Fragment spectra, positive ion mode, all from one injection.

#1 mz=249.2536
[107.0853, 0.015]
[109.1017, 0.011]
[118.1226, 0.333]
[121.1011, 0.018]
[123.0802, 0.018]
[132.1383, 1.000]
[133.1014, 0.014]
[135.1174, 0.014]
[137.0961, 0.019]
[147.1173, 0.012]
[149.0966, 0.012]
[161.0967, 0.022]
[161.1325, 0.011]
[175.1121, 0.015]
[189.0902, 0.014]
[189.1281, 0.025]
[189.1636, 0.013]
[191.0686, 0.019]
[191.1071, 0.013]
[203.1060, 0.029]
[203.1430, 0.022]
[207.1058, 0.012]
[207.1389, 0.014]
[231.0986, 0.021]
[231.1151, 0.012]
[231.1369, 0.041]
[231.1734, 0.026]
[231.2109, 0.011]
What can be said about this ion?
Fragments with one fitting formula: 132.1383 C7H18NO+, 118.1226 C6H16NO+. Eluted at 24.9 min.

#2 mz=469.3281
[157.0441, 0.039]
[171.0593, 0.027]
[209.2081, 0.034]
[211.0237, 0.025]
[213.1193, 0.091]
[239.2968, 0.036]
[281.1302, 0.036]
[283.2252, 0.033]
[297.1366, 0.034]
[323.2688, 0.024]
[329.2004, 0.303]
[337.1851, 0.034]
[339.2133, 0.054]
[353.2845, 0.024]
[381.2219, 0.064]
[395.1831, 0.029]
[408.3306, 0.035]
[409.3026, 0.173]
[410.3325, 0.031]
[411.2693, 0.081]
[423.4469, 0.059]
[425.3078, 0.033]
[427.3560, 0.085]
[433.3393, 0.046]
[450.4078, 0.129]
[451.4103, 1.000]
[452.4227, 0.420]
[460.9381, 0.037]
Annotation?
Tentative composition C28H46NaO4+. This ion alone may not settle the call. Eluted at 26.8 min.

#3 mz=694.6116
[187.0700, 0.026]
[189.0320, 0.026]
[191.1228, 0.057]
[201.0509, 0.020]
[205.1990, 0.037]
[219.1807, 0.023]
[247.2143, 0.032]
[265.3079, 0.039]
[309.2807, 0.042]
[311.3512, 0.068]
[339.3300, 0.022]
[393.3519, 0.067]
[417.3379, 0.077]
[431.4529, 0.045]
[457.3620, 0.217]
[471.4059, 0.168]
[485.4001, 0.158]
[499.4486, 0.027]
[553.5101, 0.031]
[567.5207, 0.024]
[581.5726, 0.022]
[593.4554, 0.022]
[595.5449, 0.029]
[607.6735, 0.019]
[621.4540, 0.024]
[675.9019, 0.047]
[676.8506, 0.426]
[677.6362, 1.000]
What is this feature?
Composition C46H80NO3+; not identified further. This scan alone may not settle the call. Much of the strong signal is not assigned to this ion. Eluted at 27.2 min.

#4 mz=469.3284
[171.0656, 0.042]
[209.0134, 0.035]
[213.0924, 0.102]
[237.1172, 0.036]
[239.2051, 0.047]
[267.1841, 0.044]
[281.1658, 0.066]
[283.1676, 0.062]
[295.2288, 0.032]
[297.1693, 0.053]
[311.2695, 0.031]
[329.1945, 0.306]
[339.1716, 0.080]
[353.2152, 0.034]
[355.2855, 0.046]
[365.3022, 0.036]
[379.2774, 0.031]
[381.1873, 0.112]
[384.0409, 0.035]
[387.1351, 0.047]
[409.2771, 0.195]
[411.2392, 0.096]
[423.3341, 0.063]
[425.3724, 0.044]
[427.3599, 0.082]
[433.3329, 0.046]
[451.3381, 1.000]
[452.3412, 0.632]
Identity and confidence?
Tentative composition C28H46NaO4+. This ion alone may not settle the call. Eluted at 28.9 min.

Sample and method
MS platform: LTQ Velos ETD
Study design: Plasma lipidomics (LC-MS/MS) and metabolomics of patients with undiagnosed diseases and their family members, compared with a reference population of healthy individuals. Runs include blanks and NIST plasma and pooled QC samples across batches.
Sample: run type: blank; method: LC-MS/MS lipidomics, positive mode
Title: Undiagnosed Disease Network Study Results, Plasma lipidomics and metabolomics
